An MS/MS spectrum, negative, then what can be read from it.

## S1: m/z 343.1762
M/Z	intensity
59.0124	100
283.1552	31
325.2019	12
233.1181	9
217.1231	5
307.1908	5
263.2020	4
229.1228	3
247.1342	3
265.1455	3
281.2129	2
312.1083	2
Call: The ion is C17H27O7-. Energy setting: 27.5.

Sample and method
Species named by the depositors: Ginkgo biloba
MS platform: Q Exactive
Dataset: Reference metabolome of Ginkgo biloba, several tissues, redundant spectra removed
